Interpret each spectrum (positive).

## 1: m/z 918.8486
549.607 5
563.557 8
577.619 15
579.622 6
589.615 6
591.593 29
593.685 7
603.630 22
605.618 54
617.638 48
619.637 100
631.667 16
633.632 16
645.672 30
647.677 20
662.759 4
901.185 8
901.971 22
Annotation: Ion formula probably C58H112NO6+. RT 29.2 min.

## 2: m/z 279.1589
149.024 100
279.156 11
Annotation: C16H23O4+; most likely C16H22O4 as [M+H]+. No structure assigned. Likely class: Benzene and substituted derivatives. RT 29.1 min.
Candidates for C16H22O4 [M+H]+, with the chance of each: Diisobutyl phthalate, CC(C)COC(=O)c1ccccc1C(=O)OCC(C)C, p=0.09; Octyl hydrogen phthalate, CCCCCCCCOC(=O)c1ccccc1C(=O)O, p=0.09; Dibutyl phthalate, CCCCOC(=O)c1ccccc1C(=O)OCCCC, p=0.08; 2-Methyl butyl propyl phthalate, CCCOC(=O)c1ccccc1C(=O)OCC(C)CC, p=0.04; something else, p=0.70

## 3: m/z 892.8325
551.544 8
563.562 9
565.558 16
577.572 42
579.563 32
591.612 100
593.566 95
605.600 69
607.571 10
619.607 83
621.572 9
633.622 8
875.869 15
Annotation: Ion formula probably C56H110NO6+. This scan alone may not settle the call. RT 29.2 min.

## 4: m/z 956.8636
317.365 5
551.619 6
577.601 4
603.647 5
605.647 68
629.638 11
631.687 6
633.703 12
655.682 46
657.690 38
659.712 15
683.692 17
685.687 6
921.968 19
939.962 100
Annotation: Ion formula probably C61H114NO6+. RT 29.1 min.

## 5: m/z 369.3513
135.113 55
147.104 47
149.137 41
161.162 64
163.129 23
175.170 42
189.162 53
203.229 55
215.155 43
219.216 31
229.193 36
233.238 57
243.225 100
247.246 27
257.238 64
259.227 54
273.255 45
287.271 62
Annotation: Ion formula probably C27H45+. This scan alone may not settle the call. Some main peaks are unassigned, so the spectrum may be mixed. RT 29.4 min.

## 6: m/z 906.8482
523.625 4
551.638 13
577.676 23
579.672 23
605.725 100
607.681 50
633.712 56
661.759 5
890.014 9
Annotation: Ion formula probably C57H112NO6+. This scan alone may not settle the call. RT 29.5 min.

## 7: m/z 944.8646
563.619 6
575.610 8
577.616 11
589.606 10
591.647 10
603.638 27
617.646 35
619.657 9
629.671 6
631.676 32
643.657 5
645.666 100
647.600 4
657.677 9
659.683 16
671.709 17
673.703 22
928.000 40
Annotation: Ion formula probably C60H114NO6+. RT 29.1 min.

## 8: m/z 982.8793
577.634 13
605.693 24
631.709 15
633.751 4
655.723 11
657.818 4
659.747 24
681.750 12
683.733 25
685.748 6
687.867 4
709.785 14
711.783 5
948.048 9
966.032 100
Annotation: Ion formula probably C63H116NO6+. RT 29.1 min.

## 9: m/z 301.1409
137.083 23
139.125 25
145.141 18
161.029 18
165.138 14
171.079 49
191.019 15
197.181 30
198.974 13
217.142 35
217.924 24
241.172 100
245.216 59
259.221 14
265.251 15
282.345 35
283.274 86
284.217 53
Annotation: Ion formula probably C16H22NaO4+. This scan alone may not settle the call. Some main peaks are unassigned, so the spectrum may be mixed. RT 29.3 min.

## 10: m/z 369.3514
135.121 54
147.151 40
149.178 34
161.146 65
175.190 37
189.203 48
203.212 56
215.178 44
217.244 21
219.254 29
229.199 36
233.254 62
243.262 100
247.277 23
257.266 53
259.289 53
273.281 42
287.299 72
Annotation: Ion formula C27H45+; adduct and structure open. This scan alone may not settle the call. Some main peaks are unassigned, so the spectrum may be mixed. RT 29.5 min.

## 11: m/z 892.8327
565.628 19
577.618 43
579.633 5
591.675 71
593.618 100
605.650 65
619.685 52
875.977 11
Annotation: Ion formula probably C56H110NO6+. This scan alone may not settle the call. RT 29.0 min.

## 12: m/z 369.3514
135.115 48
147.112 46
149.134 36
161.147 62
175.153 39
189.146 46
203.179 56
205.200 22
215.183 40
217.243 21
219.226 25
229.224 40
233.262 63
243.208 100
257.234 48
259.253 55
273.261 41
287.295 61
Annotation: Ion formula probably C27H45+. This scan alone may not settle the call. Some main peaks are unassigned, so the spectrum may be mixed. RT 29.2 min.

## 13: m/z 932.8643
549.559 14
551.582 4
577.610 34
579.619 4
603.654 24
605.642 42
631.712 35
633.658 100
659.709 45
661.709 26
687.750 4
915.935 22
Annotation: Ion formula probably C59H114NO6+. Likely class: Glycerolipids. RT 29.5 min.

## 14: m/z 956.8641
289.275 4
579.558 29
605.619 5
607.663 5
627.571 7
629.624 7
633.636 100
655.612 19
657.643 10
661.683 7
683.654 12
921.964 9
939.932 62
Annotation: Ion formula probably C61H114NO6+. RT 29.3 min.

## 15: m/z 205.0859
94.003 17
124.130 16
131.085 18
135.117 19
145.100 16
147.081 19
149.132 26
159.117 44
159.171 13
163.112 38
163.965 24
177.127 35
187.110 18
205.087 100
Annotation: Losses from the precursor: C2H2O3 to 131.085. Ion formula probably C12H13O3+. This scan alone may not settle the call. RT 29.2 min.

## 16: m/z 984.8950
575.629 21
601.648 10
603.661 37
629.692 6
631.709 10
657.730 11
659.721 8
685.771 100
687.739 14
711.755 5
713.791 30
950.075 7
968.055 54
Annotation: Ion formula C63H118NO6+; adduct and structure open. This scan alone may not settle the call. RT 29.5 min.

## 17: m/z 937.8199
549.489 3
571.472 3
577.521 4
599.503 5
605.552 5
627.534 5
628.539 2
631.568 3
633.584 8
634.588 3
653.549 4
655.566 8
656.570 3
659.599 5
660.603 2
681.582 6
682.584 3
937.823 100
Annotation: C59H110NaO6+; most likely C59H110O6 as [M+Na]+. No structure assigned. Likely class: Glycerolipids. RT 29.4 min.

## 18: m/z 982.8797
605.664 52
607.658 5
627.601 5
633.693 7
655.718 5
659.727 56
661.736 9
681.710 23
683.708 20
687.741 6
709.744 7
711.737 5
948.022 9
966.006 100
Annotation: Ion formula probably C63H116NO6+. RT 29.3 min.

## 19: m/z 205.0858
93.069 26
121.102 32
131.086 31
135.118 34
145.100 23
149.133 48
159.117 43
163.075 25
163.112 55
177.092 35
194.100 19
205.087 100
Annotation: Losses from the precursor: CO to 177.092, C2H2O to 163.075, C2H2O3 to 131.086. Ion formula probably C12H13O3+. RT 29.1 min.

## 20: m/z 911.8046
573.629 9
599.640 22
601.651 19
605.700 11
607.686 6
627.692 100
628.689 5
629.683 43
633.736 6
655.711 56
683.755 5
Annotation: Ion formula probably C57H108NaO6+. This scan alone may not settle the call. RT 29.5 min.

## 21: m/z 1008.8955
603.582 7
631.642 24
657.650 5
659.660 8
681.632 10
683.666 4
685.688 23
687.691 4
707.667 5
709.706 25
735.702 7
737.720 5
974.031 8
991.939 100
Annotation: Ion formula C65H118NO6+; adduct and structure open. Some main peaks are unassigned, so the spectrum may be mixed. RT 29.2 min.

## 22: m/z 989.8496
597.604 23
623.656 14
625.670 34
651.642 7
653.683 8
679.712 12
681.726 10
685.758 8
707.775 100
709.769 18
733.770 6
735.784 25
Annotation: Ion formula probably C63H114NaO6+. This scan alone may not settle the call. RT 29.5 min.

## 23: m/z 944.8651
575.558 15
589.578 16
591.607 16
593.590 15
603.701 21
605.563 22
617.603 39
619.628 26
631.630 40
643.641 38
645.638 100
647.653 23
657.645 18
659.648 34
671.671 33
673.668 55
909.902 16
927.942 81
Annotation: Ion formula probably C60H114NO6+. RT 29.3 min.

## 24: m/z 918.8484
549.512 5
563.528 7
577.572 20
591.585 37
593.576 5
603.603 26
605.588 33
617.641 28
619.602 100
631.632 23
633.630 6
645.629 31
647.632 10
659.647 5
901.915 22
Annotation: C58H112NO6+; most likely C58H108O6 as [M+NH4]+. No structure assigned. RT 29.1 min.

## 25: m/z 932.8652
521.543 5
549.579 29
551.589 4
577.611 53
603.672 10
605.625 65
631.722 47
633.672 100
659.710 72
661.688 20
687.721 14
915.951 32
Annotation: Ion formula probably C59H114NO6+. RT 29.4 min.

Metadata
Organism: Homo sapiens
Acquired on: LTQ Orbitrap Velos
Preparation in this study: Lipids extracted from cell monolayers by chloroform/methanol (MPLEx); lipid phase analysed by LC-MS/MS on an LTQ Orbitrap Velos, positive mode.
Treatment: mock infection (no virus)
Method: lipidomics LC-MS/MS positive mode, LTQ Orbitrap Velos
Material: hepatocarcinoma cell line cells
Time: 48 h
Extract: chloroform/methanol lipid phase (MPLEx)
Study: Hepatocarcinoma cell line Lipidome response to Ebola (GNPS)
